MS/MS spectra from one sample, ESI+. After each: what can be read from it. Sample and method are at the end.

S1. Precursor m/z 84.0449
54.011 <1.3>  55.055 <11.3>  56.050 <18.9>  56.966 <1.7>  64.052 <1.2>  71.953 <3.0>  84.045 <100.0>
Neutral losses: CO to 56.050. Fragments with one fitting formula: 56.050 C3H6N+. No confident formula. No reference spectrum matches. Retention time: 19.5 min. Energy setting: 30.

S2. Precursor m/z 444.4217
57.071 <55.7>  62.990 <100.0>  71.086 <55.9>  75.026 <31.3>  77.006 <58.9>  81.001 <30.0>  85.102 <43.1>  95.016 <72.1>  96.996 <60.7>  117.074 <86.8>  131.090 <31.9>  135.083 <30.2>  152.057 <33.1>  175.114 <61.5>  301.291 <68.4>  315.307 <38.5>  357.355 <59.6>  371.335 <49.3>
Fragments with one fitting formula: 85.102 C6H13+, 71.086 C5H11+. No confident formula. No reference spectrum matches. Retention time: 19.5 min. Energy setting: 30.

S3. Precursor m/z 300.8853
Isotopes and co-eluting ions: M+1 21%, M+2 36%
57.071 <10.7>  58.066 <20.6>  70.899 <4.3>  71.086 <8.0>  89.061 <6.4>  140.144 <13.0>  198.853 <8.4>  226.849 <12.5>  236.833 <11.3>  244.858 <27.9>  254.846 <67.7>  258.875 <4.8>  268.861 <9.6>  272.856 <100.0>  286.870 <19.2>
Reads as inorganic or metal-containing ion. Estimated probability 0.80. Retention time: 18.6 min. Energy setting: 30.

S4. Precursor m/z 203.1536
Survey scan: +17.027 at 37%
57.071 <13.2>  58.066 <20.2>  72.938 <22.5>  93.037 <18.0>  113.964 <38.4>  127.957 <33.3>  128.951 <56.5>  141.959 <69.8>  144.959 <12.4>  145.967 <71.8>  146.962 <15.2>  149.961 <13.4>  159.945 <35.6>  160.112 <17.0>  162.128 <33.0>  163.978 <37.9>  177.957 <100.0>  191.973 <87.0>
Fragments with one fitting formula: 160.112 C11H14N+. No confident formula. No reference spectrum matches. Retention time: 19.1 min. Energy setting: 30.

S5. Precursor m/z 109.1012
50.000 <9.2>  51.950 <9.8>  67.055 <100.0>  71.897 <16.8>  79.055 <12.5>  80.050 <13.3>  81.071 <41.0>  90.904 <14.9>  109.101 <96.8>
Likely formula C8H14O ([M+H-H2O]+, ion C8H13+). A better scan would help confirm this. Estimated probability 0.76. Retention time: 21.9 min. Energy setting: 30.
Annotated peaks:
- 109.101 C8H13+ precursor
- 81.071 C6H9+ (C2H4 lost)
- 79.055 C6H7+ (C2H6 lost)
- 67.055 C5H7+ (C3H6 lost)

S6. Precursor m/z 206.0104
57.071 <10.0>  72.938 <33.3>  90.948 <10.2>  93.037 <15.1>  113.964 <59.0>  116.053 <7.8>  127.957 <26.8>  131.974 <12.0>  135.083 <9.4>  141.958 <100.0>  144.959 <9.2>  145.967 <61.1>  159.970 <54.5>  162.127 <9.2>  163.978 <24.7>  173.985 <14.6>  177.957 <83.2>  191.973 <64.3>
Reads as inorganic or metal-containing ion. Estimated probability 0.80. Retention time: 18.7 min. Energy setting: 30.

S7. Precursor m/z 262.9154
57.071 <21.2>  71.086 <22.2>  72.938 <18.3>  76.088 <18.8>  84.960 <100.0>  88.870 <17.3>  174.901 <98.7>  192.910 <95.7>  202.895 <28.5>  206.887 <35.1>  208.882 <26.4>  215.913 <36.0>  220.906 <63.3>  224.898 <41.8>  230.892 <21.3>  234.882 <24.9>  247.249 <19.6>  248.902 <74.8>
Reads as inorganic or metal-containing ion. Estimated probability 0.80. Retention time: 20.0 min. Energy setting: 30.

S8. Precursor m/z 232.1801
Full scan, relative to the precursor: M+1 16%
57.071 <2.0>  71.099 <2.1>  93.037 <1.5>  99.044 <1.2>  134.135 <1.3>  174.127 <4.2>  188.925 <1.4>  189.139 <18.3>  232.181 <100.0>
Tentative composition C14H22N3+. A better scan would help confirm this. Estimated probability 0.79. Retention time: 21.7 min. Energy setting: 30.
Annotated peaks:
- 232.181 C14H22N3+ precursor
- 189.139 C12H17N2+ (C2H5N lost)
- 57.071 C4H9+

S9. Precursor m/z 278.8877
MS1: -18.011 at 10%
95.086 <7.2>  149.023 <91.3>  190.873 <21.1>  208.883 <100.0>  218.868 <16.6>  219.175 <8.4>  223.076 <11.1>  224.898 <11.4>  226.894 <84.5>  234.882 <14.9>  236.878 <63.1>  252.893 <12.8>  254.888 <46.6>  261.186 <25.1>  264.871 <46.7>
Reads as inorganic or metal-containing ion. Estimated probability 0.80. Retention time: 20.6 min. Energy setting: 30.

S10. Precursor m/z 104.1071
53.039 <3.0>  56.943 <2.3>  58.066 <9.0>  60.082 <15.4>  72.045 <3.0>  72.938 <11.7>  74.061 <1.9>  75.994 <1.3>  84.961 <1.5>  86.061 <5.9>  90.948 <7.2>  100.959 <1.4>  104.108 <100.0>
Tentative composition C5H14NO+. This spectrum alone may not be enough to confirm it. Retention time: 23.4 min. Energy setting: 30.

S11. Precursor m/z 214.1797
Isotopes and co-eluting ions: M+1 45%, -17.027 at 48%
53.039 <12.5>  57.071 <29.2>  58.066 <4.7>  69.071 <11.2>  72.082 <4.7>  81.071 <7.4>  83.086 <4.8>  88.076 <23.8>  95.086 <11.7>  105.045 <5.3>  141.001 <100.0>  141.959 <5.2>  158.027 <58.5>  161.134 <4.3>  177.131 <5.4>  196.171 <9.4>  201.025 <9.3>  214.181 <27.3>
Fragments with one fitting formula: 95.086 C7H11+, 88.076 C4H10NO+, 81.071 C6H9+, 69.071 C5H9+, 53.039 C4H5+. No confident formula. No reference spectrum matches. Retention time: 18.5 min. Energy setting: 30.

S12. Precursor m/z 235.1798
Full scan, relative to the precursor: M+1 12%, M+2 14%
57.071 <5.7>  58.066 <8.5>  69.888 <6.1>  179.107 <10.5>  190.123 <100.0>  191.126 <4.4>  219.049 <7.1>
Tentative composition C14H23N2O+. This spectrum alone may not be enough to confirm it. Estimated probability 0.78. Retention time: 18.7 min. Energy setting: 30.
Annotated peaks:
- 190.123 C12H16NO+ (C2H7N lost)
- 58.066 C3H8N+
- 57.071 C4H9+

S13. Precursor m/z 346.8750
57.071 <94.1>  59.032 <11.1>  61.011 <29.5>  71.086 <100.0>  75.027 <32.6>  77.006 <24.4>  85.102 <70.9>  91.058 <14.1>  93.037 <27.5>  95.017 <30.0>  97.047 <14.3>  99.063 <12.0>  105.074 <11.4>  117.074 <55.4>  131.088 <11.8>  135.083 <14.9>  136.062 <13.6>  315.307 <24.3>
Fragments with one fitting formula: 136.062 C5H6N5+, 85.102 C6H13+, 71.086 C5H11+. No confident formula. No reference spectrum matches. Retention time: 18.8 min. Energy setting: 30.

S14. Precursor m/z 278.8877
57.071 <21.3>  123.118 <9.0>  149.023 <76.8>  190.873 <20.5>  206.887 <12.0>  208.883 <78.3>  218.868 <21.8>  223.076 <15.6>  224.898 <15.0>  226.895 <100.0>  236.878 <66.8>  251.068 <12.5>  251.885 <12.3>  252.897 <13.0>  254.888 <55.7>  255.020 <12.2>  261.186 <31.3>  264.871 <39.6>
Reads as inorganic or metal-containing ion. Estimated probability 0.80. Retention time: 21.1 min. Energy setting: 30.

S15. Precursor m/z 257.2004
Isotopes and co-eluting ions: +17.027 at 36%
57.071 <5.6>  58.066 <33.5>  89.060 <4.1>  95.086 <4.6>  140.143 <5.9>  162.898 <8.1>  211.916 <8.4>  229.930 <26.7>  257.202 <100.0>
Fragments with one fitting formula: 95.086 C7H11+, 58.066 C3H8N+. No confident formula. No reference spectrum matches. Retention time: 19.0 min. Energy setting: 30.

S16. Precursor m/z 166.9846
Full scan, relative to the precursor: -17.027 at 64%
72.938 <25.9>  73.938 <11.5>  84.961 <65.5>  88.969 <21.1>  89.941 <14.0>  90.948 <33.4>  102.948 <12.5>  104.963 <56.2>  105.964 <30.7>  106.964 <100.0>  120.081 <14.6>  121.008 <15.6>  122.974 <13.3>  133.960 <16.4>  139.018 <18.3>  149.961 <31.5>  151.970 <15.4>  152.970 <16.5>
Reads as inorganic or metal-containing ion. Estimated probability 0.80. Retention time: 20.2 min. Energy setting: 30.

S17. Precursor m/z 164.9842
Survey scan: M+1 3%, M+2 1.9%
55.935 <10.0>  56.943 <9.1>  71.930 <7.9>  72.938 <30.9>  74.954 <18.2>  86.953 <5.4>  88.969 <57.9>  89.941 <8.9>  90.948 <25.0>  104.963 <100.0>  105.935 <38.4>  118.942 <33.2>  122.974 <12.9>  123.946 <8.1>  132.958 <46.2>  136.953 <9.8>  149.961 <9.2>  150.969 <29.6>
Reads as inorganic or metal-containing ion. Estimated probability 0.80. Retention time: 22.1 min. Energy setting: 30.

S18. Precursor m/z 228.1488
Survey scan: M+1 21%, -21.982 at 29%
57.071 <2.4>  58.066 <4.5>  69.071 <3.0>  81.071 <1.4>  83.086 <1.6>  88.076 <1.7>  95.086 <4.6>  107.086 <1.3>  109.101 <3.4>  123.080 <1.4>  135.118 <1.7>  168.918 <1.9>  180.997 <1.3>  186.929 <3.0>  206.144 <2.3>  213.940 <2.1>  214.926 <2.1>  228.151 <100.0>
Tentative composition C14H18N3+. Estimated probability 0.59. Retention time: 19.1 min. Energy setting: 30.
Annotated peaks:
- 228.151 C14H18N3+ precursor
- 135.118 C10H15+ (C4H3N3 lost)
- 123.080 C6H9N3+•
- 109.101 C8H13+
- 107.086 C8H11+
- 95.086 C7H11+
- 83.086 C6H11+
- 81.071 C6H9+
- 69.071 C5H9+
- 58.066 C3H8N+
- 57.071 C4H9+

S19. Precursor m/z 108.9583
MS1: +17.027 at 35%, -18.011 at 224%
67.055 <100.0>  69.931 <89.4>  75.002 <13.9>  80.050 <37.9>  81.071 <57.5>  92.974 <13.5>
No confident formula. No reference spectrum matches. Retention time: 20.9 min. Energy setting: 30.

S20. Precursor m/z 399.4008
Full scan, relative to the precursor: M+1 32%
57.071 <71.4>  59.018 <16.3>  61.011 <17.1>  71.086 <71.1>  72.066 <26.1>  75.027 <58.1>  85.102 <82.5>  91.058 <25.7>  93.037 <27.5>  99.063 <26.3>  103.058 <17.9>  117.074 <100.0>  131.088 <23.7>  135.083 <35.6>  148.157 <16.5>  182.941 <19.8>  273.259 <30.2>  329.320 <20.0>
Fragments with one fitting formula: 85.102 C6H13+, 71.086 C5H11+. No confident formula. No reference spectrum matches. Retention time: 23.4 min. Energy setting: 30.

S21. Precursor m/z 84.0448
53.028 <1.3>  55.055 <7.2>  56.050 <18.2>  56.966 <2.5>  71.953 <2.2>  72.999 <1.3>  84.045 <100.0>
Neutral losses: CO to 56.050. Fragments with one fitting formula: 56.050 C3H6N+. No confident formula. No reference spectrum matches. Retention time: 23.3 min. Energy setting: 30.

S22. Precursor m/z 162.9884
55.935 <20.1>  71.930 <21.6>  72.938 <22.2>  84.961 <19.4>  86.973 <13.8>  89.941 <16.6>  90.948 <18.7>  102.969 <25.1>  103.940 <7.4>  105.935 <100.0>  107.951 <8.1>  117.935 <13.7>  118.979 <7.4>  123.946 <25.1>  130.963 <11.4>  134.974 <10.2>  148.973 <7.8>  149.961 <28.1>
Reads as inorganic or metal-containing ion. Estimated probability 0.80. Retention time: 20.8 min. Energy setting: 30.

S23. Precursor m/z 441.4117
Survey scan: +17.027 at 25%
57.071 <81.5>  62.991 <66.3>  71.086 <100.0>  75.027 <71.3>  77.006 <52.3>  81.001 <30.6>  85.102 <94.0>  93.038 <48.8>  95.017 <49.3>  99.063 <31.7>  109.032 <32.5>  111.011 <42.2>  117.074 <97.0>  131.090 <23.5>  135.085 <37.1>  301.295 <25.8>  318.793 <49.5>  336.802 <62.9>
Fragments with one fitting formula: 85.102 C6H13+, 71.086 C5H11+. No confident formula. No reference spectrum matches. Retention time: 20.2 min. Energy setting: 30.

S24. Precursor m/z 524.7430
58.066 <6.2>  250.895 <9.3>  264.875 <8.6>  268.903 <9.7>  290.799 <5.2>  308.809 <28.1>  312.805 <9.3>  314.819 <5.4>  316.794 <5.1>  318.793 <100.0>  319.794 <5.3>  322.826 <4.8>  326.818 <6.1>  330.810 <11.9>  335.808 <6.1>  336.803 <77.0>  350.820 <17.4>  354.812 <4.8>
Reads as inorganic or metal-containing ion. Estimated probability 0.80. Retention time: 18.8 min. Energy setting: 30.

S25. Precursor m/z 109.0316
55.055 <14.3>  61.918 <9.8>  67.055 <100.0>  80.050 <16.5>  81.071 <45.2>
No confident formula. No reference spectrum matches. Retention time: 20.5 min. Energy setting: 30.

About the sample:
Sample origin: Homo sapiens
Instrument: Agilent 6545 QTOF
This injection: material: breast cancer cells; genotype: KDM2B knockdown (shKDM2B); strain: MDA-MB-231; extract: 80% methanol; chromatography: Reversed phase; Agilent InfityLab Poroshell 120 SB-C18 (100 x 2.1mm, 2.7um)
Project: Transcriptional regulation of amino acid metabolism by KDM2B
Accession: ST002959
